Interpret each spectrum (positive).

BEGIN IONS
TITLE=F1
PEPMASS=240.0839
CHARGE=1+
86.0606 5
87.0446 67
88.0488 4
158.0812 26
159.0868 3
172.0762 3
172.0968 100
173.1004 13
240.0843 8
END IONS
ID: Ion C9H15NNaO5+, likely [M+Na]+ of C9H15NO5; structure open. Likely class: Carboxylic acids and derivatives. This ion alone may not settle the call. Confidence 0.90. It comes off at 412 s.
Assigned peaks: 86.0606: C4H8NO+ (C5H7NaO4 lost); 87.0446: C4H7O2+ (C5H8NNaO3 lost); 158.0812: C7H12NO3+ (C2H3NaO2 lost); 172.0968: C8H14NO3+ (CHNaO2 lost); 240.0843: C9H15NNaO5+ precursor

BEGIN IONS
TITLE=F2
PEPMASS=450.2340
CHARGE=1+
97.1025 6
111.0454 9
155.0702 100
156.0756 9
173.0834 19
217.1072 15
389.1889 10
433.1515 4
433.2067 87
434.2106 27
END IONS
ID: [M+NH4]+ of C20H32O10, probably 1,4,7,14,17,20-hexaoxacyclohexacosane-8,13,21,26-tetrone, O=C1CCCCC(=O)OCCOCCOC(=O)CCCCC(=O)OCCOCCO1. Likely class: Carboxylic acids and derivatives. Confidence 0.73. It comes off at 412 s.
Assigned peaks: 155.0702: C8H11O3+; 173.0834: C11H11NO+•; 217.1072: C10H17O5+; 433.2067: C20H33O10+ (NH3 lost)
Ranked candidates for C20H32O10 [M+NH4]+: 1,4,7,14,17,20-hexaoxacyclohexacosane-8,13,21,26-tetrone, O=C1CCCCC(=O)OCCOCCOC(=O)CCCCC(=O)OCCOCCO1 (73%); other (27%)

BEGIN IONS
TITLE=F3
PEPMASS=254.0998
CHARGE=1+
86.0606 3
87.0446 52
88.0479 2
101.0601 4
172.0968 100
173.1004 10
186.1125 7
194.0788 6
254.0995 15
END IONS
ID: [M+Na]+ of C10H17NO5; best candidate, uncertain: 2-[acetyl(2-acetyloxyethyl)amino]ethyl acetate, CC(=O)OCCN(CCOC(C)=O)C(C)=O. Likely class: Carboxylic acids and derivatives. Confidence 0.65. It comes off at 413 s.
Assigned peaks: 87.0446: C4H7O2+ (C6H10NNaO3 lost); 101.0601: C5H9O2+ (C5H8NNaO3 lost); 172.0968: C8H14NO3+ (C2H3NaO2 lost); 186.1125: C9H16NO3+ (CHNaO2 lost); 194.0788: C8H13NNaO3+ (C2H4O2 lost); 254.0995: C10H17NNaO5+ precursor
Ranked candidates for C10H17NO5 [M+Na]+: 2-[acetyl(2-acetyloxyethyl)amino]ethyl acetate, CC(=O)OCCN(CCOC(C)=O)C(C)=O (65%); other (35%)

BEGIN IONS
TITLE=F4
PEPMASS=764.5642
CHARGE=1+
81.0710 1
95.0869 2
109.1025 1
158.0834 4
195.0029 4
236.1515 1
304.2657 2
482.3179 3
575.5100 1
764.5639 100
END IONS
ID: Tentative composition C42H79NNaO9+. This scan alone may not settle the call. It comes off at 414 s.

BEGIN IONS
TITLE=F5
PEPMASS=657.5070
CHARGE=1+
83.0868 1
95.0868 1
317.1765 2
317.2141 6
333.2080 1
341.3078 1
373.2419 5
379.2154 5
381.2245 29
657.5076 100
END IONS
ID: Tentative composition C39H70NaO6+. This scan alone may not settle the call. Confidence 0.80. It comes off at 414 s.
Assigned peaks: 317.1765: C19H25O4+; 381.2245: C19H34NaO6+; 657.5076: C39H70NaO6+ precursor

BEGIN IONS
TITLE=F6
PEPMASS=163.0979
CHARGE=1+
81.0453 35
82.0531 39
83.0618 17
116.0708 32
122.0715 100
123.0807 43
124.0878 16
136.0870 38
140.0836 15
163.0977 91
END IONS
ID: Composition C8H11N4+; not identified further. This scan alone may not settle the call. Confidence 0.98. It comes off at 415 s.
Assigned peaks: 81.0453: C4H5N2+ (C4H6N2 lost); 122.0715: C6H8N3+ (C2H3N lost); 124.0878: C6H10N3+ (C2HN lost); 136.0870: C7H10N3+ (HCN lost); 163.0977: C8H11N4+ precursor

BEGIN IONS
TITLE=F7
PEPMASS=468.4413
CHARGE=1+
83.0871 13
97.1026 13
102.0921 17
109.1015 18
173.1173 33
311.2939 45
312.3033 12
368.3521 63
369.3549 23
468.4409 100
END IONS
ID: Tentative composition C29H58NO3+. Confidence 0.90. It comes off at 415 s.
Assigned peaks: 102.0921: C5H12NO+; 109.1015: C8H13+; 173.1173: C9H17O3+; 311.2939: C20H39O2+ (C9H19NO lost); 368.3521: C23H46NO2+ (C6H12O lost); 468.4409: C29H58NO3+ precursor
Ranked candidates for C29H57NO3 [M+H]+: CCCCCCCCCCCCCCCCCC(=O)OCCN1C(C)(C)CC(O)CC1(C)C (34%); other (66%)

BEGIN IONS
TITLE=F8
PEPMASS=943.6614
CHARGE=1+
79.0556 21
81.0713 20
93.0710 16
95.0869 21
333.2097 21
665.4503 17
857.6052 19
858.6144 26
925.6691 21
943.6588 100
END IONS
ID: Not annotated. It comes off at 418 s.

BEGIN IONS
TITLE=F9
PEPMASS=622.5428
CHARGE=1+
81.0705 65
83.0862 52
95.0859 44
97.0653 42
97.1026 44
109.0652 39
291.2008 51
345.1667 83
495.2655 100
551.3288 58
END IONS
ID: Tentative composition C38H72NO5+. This scan alone may not settle the call. It comes off at 419 s.

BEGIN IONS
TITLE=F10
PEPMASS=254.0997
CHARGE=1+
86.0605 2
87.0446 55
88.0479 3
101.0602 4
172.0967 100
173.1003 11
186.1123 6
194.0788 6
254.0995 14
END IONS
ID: [M+Na]+ of C10H17NO5; best candidate, uncertain: 2-[acetyl(2-acetyloxyethyl)amino]ethyl acetate, CC(=O)OCCN(CCOC(C)=O)C(C)=O. Confidence 0.65. It comes off at 419 s.
Assigned peaks: 87.0446: C4H7O2+ (C6H10NNaO3 lost); 172.0967: C8H14NO3+ (C2H3NaO2 lost); 186.1123: C9H16NO3+ (CHNaO2 lost); 194.0788: C8H13NNaO3+ (C2H4O2 lost); 254.0995: C10H17NNaO5+ precursor
Ranked candidates for C10H17NO5 [M+Na]+: 2-[acetyl(2-acetyloxyethyl)amino]ethyl acetate, CC(=O)OCCN(CCOC(C)=O)C(C)=O (65%); other (35%)

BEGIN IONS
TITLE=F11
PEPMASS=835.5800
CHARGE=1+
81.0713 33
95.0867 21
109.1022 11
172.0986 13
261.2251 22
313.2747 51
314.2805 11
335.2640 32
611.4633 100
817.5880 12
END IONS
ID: Fragments with one fitting formula: 109.1022 C8H13+. It comes off at 419 s.

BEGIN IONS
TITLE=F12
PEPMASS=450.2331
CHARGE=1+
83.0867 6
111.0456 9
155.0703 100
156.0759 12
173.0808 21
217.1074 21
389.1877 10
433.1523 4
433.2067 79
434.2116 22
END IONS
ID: [M+NH4]+ of C20H32O10, probably 1,4,7,14,17,20-hexaoxacyclohexacosane-8,13,21,26-tetrone, O=C1CCCCC(=O)OCCOCCOC(=O)CCCCC(=O)OCCOCCO1. Likely class: Carboxylic acids and derivatives. Confidence 0.73. It comes off at 420 s.
Assigned peaks: 83.0867: C6H11+; 155.0703: C8H11O3+; 173.0808: C8H13O4+; 217.1074: C10H17O5+; 433.2067: C20H33O10+ (NH3 lost)
Ranked candidates for C20H32O10 [M+NH4]+: 1,4,7,14,17,20-hexaoxacyclohexacosane-8,13,21,26-tetrone, O=C1CCCCC(=O)OCCOCCOC(=O)CCCCC(=O)OCCOCCO1 (73%); other (27%)

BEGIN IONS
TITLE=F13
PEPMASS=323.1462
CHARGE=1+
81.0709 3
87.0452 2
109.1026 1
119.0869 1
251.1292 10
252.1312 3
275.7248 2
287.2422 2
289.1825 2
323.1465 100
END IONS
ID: Tentative composition C15H24NaO6+. Confidence 0.51. It comes off at 421 s.
Assigned peaks: 81.0709: C6H9+; 87.0452: C4H7O2+; 251.1292: C14H19O4+ (CH5NaO2 lost); 323.1465: C15H24NaO6+ precursor
Ranked candidates for C15H24O6 [M+Na]+: 2-[2-(2-prop-2-enoyloxypropoxy)propoxy]propyl prop-2-enoate, C=CC(=O)OCC(C)OCC(C)OCC(C)OC(=O)C=C (23%); other (77%)

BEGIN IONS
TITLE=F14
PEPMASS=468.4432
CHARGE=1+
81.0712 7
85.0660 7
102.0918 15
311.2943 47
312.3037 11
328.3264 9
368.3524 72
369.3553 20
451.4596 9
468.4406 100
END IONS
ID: [M+H]+ of C29H57NO3; a weak lead is CCCCCCCCCCCCCCCCCC(=O)OCCN1C(C)(C)CC(O)CC1(C)C or something close to it. This scan alone may not settle the call. Confidence 0.55. It comes off at 422 s.
Assigned peaks: 102.0918: C5H12NO+; 311.2943: C20H39O2+ (C9H19NO lost); 368.3524: C23H46NO2+ (C6H12O lost); 468.4406: C29H58NO3+ precursor
Ranked candidates for C29H57NO3 [M+H]+: CCCCCCCCCCCCCCCCCC(=O)OCCN1C(C)(C)CC(O)CC1(C)C (55%); other (45%)

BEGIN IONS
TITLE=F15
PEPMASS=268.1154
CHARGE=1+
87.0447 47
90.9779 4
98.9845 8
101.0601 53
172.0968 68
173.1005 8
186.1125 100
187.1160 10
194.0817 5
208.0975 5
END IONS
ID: Ion C11H19NNaO5+, likely [M+Na]+ of C11H19NO5; structure open. Likely class: Carboxylic acids and derivatives. This ion alone may not settle the call. Confidence 0.82. It comes off at 424 s.
Assigned peaks: 87.0447: C4H7O2+ (C7H12NNaO3 lost); 101.0601: C5H9O2+ (C6H10NNaO3 lost); 172.0968: C8H14NO3+ (C3H5NaO2 lost); 186.1125: C9H16NO3+ (C2H3NaO2 lost); 194.0817: C10H12NO3+ (CH7NaO2 lost); 208.0975: C11H14NO3+ (H5NaO2 lost)

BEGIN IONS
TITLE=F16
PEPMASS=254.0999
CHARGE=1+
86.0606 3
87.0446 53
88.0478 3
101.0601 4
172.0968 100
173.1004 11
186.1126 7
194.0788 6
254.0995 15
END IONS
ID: [M+Na]+ of C10H17NO5; best candidate, uncertain: 2-[acetyl(2-acetyloxyethyl)amino]ethyl acetate, CC(=O)OCCN(CCOC(C)=O)C(C)=O. Likely class: Carboxylic acids and derivatives. Confidence 0.65. It comes off at 425 s.
Assigned peaks: 87.0446: C4H7O2+ (C6H10NNaO3 lost); 101.0601: C5H9O2+ (C5H8NNaO3 lost); 172.0968: C8H14NO3+ (C2H3NaO2 lost); 186.1126: C9H16NO3+ (CHNaO2 lost); 194.0788: C8H13NNaO3+ (C2H4O2 lost); 254.0995: C10H17NNaO5+ precursor
Ranked candidates for C10H17NO5 [M+Na]+: 2-[acetyl(2-acetyloxyethyl)amino]ethyl acetate, CC(=O)OCCN(CCOC(C)=O)C(C)=O (65%); other (35%)

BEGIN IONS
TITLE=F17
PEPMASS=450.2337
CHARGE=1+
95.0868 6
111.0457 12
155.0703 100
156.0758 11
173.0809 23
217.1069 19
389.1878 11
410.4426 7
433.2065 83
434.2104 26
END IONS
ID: [M+NH4]+ of C20H32O10, probably 1,4,7,14,17,20-hexaoxacyclohexacosane-8,13,21,26-tetrone, O=C1CCCCC(=O)OCCOCCOC(=O)CCCCC(=O)OCCOCCO1. Likely class: Carboxylic acids and derivatives. Confidence 0.73. It comes off at 425 s.
Assigned peaks: 155.0703: C8H11O3+; 173.0809: C8H13O4+; 217.1069: C10H17O5+; 433.2065: C20H33O10+ (NH3 lost)
Ranked candidates for C20H32O10 [M+NH4]+: 1,4,7,14,17,20-hexaoxacyclohexacosane-8,13,21,26-tetrone, O=C1CCCCC(=O)OCCOCCOC(=O)CCCCC(=O)OCCOCCO1 (73%); other (27%)

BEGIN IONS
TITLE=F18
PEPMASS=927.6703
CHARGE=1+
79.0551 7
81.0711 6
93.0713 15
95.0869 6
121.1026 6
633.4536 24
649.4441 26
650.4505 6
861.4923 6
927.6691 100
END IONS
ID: Fragments with one fitting formula: 79.0551 C6H7+. It comes off at 428 s.

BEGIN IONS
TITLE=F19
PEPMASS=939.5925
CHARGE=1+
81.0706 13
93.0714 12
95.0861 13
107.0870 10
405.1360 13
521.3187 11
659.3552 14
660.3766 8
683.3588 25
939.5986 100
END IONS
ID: Fragments with one fitting formula: 95.0861 C7H11+, 81.0706 C6H9+. It comes off at 428 s.

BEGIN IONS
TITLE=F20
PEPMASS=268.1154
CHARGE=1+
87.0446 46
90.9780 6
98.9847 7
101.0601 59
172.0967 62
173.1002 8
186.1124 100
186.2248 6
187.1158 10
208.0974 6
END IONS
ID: Ion C11H19NNaO5+, likely [M+Na]+ of C11H19NO5; structure open. Likely class: Carboxylic acids and derivatives. This ion alone may not settle the call. Confidence 0.78. It comes off at 431 s.
Assigned peaks: 87.0446: C4H7O2+ (C7H12NNaO3 lost); 101.0601: C5H9O2+ (C6H10NNaO3 lost); 172.0967: C8H14NO3+ (C3H5NaO2 lost); 186.1124: C9H16NO3+ (C2H3NaO2 lost); 208.0974: C11H14NO3+ (H5NaO2 lost)

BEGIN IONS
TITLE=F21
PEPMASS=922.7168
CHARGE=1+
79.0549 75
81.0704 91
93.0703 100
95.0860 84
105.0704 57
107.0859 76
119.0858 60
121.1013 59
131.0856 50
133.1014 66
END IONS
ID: Fragments with one fitting formula: 133.1014 C10H13+, 131.0856 C10H11+, 121.1013 C9H13+, 119.0858 C9H11+, 107.0859 C8H11+, 105.0704 C8H9+, 95.0860 C7H11+, 93.0703 C7H9+, 81.0704 C6H9+, 79.0549 C6H7+. It comes off at 432 s.

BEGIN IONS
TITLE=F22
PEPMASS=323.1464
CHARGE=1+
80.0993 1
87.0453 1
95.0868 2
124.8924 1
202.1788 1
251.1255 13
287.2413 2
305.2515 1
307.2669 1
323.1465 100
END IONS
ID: Tentative composition C15H24NaO6+. Confidence 0.73. It comes off at 432 s.
Assigned peaks: 251.1255: C12H20NaO4+ (C3H4O2 lost); 323.1465: C15H24NaO6+ precursor
Ranked candidates for C15H24O6 [M+Na]+: 2-[2-(2-prop-2-enoyloxypropoxy)propoxy]propyl prop-2-enoate, C=CC(=O)OCC(C)OCC(C)OCC(C)OC(=O)C=C (17%); 3-[3-(3-prop-2-enoyloxypropoxy)propoxy]propyl prop-2-enoate, C=CC(=O)OCCCOCCCOCCCOC(=O)C=C (5%); C=CC(=O)OCCOC(=O)CCCCCCCCC(=O)O (in silico) (5%); 8-oxo-8-(4-prop-2-enoyloxybutoxy)octanoic acid, C=CC(=O)OCCCCOC(=O)CCCCCCC(=O)O (4%); C=CC(=O)OC(C)COCC(C)OCC(C)OC(=O)C=C (4%); other (65%)

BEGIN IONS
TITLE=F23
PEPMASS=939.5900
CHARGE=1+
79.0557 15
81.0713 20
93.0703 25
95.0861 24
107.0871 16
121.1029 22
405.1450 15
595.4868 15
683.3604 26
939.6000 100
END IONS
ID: Fragments with one fitting formula: 95.0861 C7H11+, 93.0703 C7H9+. It comes off at 436 s.

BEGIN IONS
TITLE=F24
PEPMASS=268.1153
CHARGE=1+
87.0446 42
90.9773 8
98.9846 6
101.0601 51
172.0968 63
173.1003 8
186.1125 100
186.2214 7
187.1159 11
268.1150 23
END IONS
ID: Ion C11H19NNaO5+, likely [M+Na]+ of C11H19NO5; structure open. Likely class: Carboxylic acids and derivatives. This ion alone may not settle the call. Confidence 0.84. It comes off at 437 s.
Assigned peaks: 87.0446: C4H7O2+ (C7H12NNaO3 lost); 101.0601: C5H9O2+ (C6H10NNaO3 lost); 172.0968: C8H14NO3+ (C3H5NaO2 lost); 186.1125: C9H16NO3+ (C2H3NaO2 lost); 268.1150: C11H19NNaO5+ precursor

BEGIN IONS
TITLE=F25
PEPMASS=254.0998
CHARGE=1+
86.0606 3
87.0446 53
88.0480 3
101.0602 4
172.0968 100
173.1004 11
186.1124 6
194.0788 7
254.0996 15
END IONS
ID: [M+Na]+ of C10H17NO5; best candidate, uncertain: 2-[acetyl(2-acetyloxyethyl)amino]ethyl acetate, CC(=O)OCCN(CCOC(C)=O)C(C)=O. Likely class: Carboxylic acids and derivatives. Confidence 0.65. It comes off at 438 s.
Assigned peaks: 87.0446: C4H7O2+ (C6H10NNaO3 lost); 101.0602: C5H9O2+ (C5H8NNaO3 lost); 172.0968: C8H14NO3+ (C2H3NaO2 lost); 186.1124: C9H16NO3+ (CHNaO2 lost); 194.0788: C8H13NNaO3+ (C2H4O2 lost); 254.0996: C10H17NNaO5+ precursor
Ranked candidates for C10H17NO5 [M+Na]+: 2-[acetyl(2-acetyloxyethyl)amino]ethyl acetate, CC(=O)OCCN(CCOC(C)=O)C(C)=O (65%); other (35%)

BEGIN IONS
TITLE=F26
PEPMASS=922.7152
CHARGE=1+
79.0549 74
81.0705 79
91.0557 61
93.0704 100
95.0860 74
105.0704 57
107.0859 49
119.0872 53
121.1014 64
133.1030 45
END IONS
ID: Fragments with one fitting formula: 121.1014 C9H13+, 107.0859 C8H11+, 105.0704 C8H9+, 95.0860 C7H11+, 93.0704 C7H9+, 81.0705 C6H9+, 79.0549 C6H7+. It comes off at 438 s.

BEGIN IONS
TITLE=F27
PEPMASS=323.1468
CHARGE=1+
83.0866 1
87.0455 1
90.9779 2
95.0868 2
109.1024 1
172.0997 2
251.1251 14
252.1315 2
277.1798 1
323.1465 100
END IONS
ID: Ion C15H24NaO6+, likely [M+Na]+ of C15H24O6; structure open. Confidence 0.71. It comes off at 439 s.
Assigned peaks: 83.0866: C6H11+; 109.1024: C8H13+; 251.1251: C12H20NaO4+ (C3H4O2 lost); 323.1465: C15H24NaO6+ precursor
Ranked candidates for C15H24O6 [M+Na]+: 2-[2-(2-prop-2-enoyloxypropoxy)propoxy]propyl prop-2-enoate, C=CC(=O)OCC(C)OCC(C)OCC(C)OC(=O)C=C (17%); 3-[3-(3-prop-2-enoyloxypropoxy)propoxy]propyl prop-2-enoate, C=CC(=O)OCCCOCCCOCCCOC(=O)C=C (5%); C=CC(=O)OCCOC(=O)CCCCCCCCC(=O)O (in silico) (5%); 8-oxo-8-(4-prop-2-enoyloxybutoxy)octanoic acid, C=CC(=O)OCCCCOC(=O)CCCCCCC(=O)O (4%); C=CC(=O)OC(C)COCC(C)OCC(C)OC(=O)C=C (4%); other (65%)

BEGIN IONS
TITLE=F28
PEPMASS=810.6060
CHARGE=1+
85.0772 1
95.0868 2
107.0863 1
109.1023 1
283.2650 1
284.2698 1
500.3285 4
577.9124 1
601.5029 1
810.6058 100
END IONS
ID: Composition C44H85NNaO10+; not identified further. This ion alone may not settle the call. It comes off at 440 s.

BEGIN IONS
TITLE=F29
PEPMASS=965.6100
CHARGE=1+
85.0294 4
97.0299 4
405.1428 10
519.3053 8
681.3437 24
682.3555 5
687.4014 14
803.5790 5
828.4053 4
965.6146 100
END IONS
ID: Fragments with one fitting formula: 85.0294 C4H5O2+. It comes off at 441 s.

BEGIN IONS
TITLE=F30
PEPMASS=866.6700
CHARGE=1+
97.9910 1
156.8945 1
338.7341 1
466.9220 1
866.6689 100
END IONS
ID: Tentative composition C48H93NNaO10+. This scan alone may not settle the call. It comes off at 442 s.

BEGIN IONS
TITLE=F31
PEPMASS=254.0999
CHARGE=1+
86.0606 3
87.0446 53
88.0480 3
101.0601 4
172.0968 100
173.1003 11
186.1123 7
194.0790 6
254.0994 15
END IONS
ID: [M+Na]+ of C10H17NO5; best candidate, uncertain: 2-[acetyl(2-acetyloxyethyl)amino]ethyl acetate, CC(=O)OCCN(CCOC(C)=O)C(C)=O. Likely class: Carboxylic acids and derivatives. Confidence 0.65. It comes off at 444 s.
Assigned peaks: 87.0446: C4H7O2+ (C6H10NNaO3 lost); 172.0968: C8H14NO3+ (C2H3NaO2 lost); 186.1123: C9H16NO3+ (CHNaO2 lost); 194.0790: C8H13NNaO3+ (C2H4O2 lost); 254.0994: C10H17NNaO5+ precursor
Ranked candidates for C10H17NO5 [M+Na]+: 2-[acetyl(2-acetyloxyethyl)amino]ethyl acetate, CC(=O)OCCN(CCOC(C)=O)C(C)=O (65%); other (35%)

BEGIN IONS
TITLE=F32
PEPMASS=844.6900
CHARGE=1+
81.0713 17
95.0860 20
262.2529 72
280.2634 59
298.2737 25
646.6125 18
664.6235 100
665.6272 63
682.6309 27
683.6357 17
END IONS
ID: Tentatively the lipid HexCer 42:1;O4 (C48H93NO10, [M+H]+). Confidence 0.61. It comes off at 445 s.
Assigned peaks: 95.0860: C7H11+; 262.2529: C18H32N+; 280.2634: C18H34NO+; 298.2737: C18H36NO2+; 646.6125: C42H80NO3+ (C6H14O7 lost); 664.6235: C42H82NO4+ (C6H12O6 lost); 665.6272: C46H81O2+ (C2H13NO8 lost); 682.6309: C46H82O3+•; 683.6357: C46H83O3+ (C2H11NO7 lost)

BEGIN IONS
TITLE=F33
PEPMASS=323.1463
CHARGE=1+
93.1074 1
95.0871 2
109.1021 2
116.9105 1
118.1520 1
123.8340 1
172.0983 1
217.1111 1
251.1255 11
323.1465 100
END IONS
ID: Tentative composition C15H24NaO6+. Confidence 0.87. It comes off at 445 s.
Assigned peaks: 109.1021: C8H13+; 251.1255: C12H20NaO4+ (C3H4O2 lost); 323.1465: C15H24NaO6+ precursor
Ranked candidates for C15H24O6 [M+Na]+: 2-[2-(2-prop-2-enoyloxypropoxy)propoxy]propyl prop-2-enoate, C=CC(=O)OCC(C)OCC(C)OCC(C)OC(=O)C=C (12%); other (88%)

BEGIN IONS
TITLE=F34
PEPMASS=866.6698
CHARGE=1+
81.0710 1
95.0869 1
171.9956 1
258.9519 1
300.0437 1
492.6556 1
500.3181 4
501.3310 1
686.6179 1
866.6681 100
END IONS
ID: Tentative composition C48H93NNaO10+. This scan alone may not settle the call. It comes off at 447 s.

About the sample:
Sample origin: Zea mays
Instrument: Q-Exactive
Health: healthy
Method: Q-Exactive LC-MS/MS
Project: 3D-Maize I
Tags: Maize, Metabolomics, LC-MS/MS
Accession: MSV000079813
